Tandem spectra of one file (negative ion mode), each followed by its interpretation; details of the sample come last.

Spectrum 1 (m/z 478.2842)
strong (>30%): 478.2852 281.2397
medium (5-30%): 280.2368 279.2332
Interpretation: Probably LPE 18:2, C23H44NO7P, as [M-H]-. What was isolated is the M+2 isotope of that ion. (p = 0.81).

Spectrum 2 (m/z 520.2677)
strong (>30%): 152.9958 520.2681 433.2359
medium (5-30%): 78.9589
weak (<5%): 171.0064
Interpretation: Tentatively the lipid LPS 18:2 (C24H44NO9P, [M-H]-). (p = 0.52).
Peak assignments: m/z 520.2681 precursor; m/z 433.2359 C21H38O7P- (loss of C3H5NO2); m/z 171.0064 C3H8O6P-; m/z 152.9958 C3H6O5P-; m/z 78.9589 O3P-

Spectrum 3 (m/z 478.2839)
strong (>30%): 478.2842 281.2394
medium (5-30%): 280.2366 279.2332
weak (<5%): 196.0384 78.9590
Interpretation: Ion formula probably C23H43NO7P-. What was isolated is the M+2 isotope of that ion.

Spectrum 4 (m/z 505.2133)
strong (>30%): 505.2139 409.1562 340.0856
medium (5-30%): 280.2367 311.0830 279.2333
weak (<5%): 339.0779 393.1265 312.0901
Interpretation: [M-H]- of C32H30N2O4; best candidate, uncertain: Asterriquinone, C=CC(C)(C)n1cc(C2=C(O)C(=O)C(c3cn(C(C)(C)C=C)c4ccccc34)=C(O)C2=O)c2ccccc21. Class: Indoles and derivatives. (p = 0.56).
Chance of each structure for C32H30N2O4 [M-H]-: Asterriquinone, C=CC(C)(C)n1cc(C2=C(O)C(=O)C(c3cn(C(C)(C)C=C)c4ccccc34)=C(O)C2=O)c2ccccc21 56%; C=CC(C)(C)n1cc(C2=C(O)C(=O)C(c3cc4ccccc4n3C(C)(C)C=C)=C(O)C2=O)c2ccccc21 6%; C=CC(C)(C)c1[nH]c2ccccc2c1C1=C(O)C(=O)C(c2cn(C(C)(C)C=C)c3ccccc23)=C(O)C1=O (in silico) 5%; something else 33%
Peak assignments: m/z 505.2139 precursor; m/z 409.1562 C26H21N2O3- (loss of C6H8O); m/z 340.0856 C21H12N2O3-•; m/z 339.0779 C21H11N2O3-; m/z 311.0830 C20H11N2O2-

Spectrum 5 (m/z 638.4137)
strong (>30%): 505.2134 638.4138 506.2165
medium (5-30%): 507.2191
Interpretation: Ion formula C32H56N5O8-; adduct and structure open. This scan alone may not settle the call. Some main peaks are unassigned, so the spectrum may be mixed.

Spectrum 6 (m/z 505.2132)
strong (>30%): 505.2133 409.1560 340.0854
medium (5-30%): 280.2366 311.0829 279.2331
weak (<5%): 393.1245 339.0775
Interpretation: [M-H]- of C32H30N2O4; best candidate, uncertain: Asterriquinone, C=CC(C)(C)n1cc(C2=C(O)C(=O)C(c3cn(C(C)(C)C=C)c4ccccc34)=C(O)C2=O)c2ccccc21. Class: Indoles and derivatives. (p = 0.56).
Chance of each structure for C32H30N2O4 [M-H]-: Asterriquinone, C=CC(C)(C)n1cc(C2=C(O)C(=O)C(c3cn(C(C)(C)C=C)c4ccccc34)=C(O)C2=O)c2ccccc21 56%; C=CC(C)(C)n1cc(C2=C(O)C(=O)C(c3cc4ccccc4n3C(C)(C)C=C)=C(O)C2=O)c2ccccc21 6%; C=CC(C)(C)c1[nH]c2ccccc2c1C1=C(O)C(=O)C(c2cn(C(C)(C)C=C)c3ccccc23)=C(O)C1=O (in silico) 5%; something else 33%
Peak assignments: m/z 505.2133 precursor; m/z 409.1560 C26H21N2O3- (loss of C6H8O); m/z 393.1245 C25H17N2O3-; m/z 340.0854 C21H12N2O3-•; m/z 339.0775 C21H11N2O3-; m/z 311.0829 C20H11N2O2-

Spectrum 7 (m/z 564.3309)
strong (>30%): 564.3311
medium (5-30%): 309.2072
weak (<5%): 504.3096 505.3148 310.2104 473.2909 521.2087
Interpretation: Ion C27H51NO9P-, likely [M+HCOO]- of C26H50NO7P; structure open. Class: Glycerophospholipids. This scan alone may not settle the call. (p = 0.93).
Peak assignments: m/z 564.3311 precursor; m/z 504.3096 C25H47NO7P- (loss of C2H4O2); m/z 473.2909 C24H44NO6P-•; m/z 309.2072 C18H29O4-

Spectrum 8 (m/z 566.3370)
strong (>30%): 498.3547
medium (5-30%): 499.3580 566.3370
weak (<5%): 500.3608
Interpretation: Ion formula probably C27H51NO9P-. What was isolated is the M+2 isotope of that ion.

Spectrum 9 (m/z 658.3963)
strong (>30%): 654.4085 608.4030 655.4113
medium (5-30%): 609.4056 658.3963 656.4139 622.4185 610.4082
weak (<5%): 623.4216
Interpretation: Ion formula probably C32H57ClN5O7-. This scan alone may not settle the call. Some main peaks are unassigned, so the spectrum may be mixed.

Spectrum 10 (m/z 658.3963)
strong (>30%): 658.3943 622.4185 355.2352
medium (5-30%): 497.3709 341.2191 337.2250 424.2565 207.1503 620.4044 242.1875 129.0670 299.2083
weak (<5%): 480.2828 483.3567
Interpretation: Ion formula probably C32H57ClN5O7-. (p = 0.58).
Peak assignments: m/z 658.3943 precursor; m/z 622.4185 C32H56N5O7- (loss of HCl); m/z 497.3709 C26H49N4O5-; m/z 480.2828 C23H38N5O6-; m/z 424.2565 C20H34N5O5-; m/z 355.2352 C17H31N4O4-; m/z 341.2191 C16H29N4O4-; m/z 337.2250 C17H29N4O3-; m/z 299.2083 C14H27N4O3-; m/z 242.1875 C12H24N3O2-; m/z 207.1503 C12H19N2O-; m/z 129.0670 C5H9N2O2-

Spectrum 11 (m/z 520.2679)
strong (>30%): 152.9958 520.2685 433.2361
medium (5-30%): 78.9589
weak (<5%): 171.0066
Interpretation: Tentatively the lipid LPS 18:2 (C24H44NO9P, [M-H]-). (p = 0.52).
Peak assignments: m/z 520.2685 precursor; m/z 433.2361 C21H38O7P- (loss of C3H5NO2); m/z 171.0066 C3H8O6P-; m/z 152.9958 C3H6O5P-; m/z 78.9589 O3P-

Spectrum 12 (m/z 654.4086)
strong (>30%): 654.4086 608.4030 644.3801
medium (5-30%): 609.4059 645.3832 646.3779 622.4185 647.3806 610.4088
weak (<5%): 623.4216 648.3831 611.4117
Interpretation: Ion formula C32H56N5O9-; adduct and structure open. This scan alone may not settle the call.

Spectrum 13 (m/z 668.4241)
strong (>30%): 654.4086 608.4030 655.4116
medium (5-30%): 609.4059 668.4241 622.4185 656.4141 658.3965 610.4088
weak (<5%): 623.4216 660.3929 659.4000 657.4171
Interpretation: Ion formula C33H58N5O9-; adduct and structure open. This scan alone may not settle the call. (p = 0.94).
Peak assignments: m/z 668.4241 precursor; m/z 654.4086 C32H56N5O9- (loss of CH2); m/z 622.4185 C32H56N5O7- (loss of CH2O2); m/z 608.4030 C31H54N5O7- (loss of C2H4O2)

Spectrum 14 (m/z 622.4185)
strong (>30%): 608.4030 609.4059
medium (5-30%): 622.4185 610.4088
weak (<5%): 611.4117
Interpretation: Ion C32H56N5O7-, likely [M-H]- of C32H57N5O7; structure open. Class: Peptidomimetics. This scan alone may not settle the call. (p = 0.89).
Peak assignments: m/z 622.4185 precursor; m/z 608.4030 C31H54N5O7- (loss of CH2)

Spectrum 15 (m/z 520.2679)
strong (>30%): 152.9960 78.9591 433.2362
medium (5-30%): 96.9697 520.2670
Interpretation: Ion C24H43NO9P-, likely [M-H]- of C24H44NO9P; structure open. Class: Glycerophospholipids. (p = 0.96).
Peak assignments: m/z 520.2670 precursor; m/z 433.2362 C21H38O7P- (loss of C3H5NO2); m/z 152.9960 C3H6O5P-; m/z 96.9697 H2O4P-; m/z 78.9591 O3P-
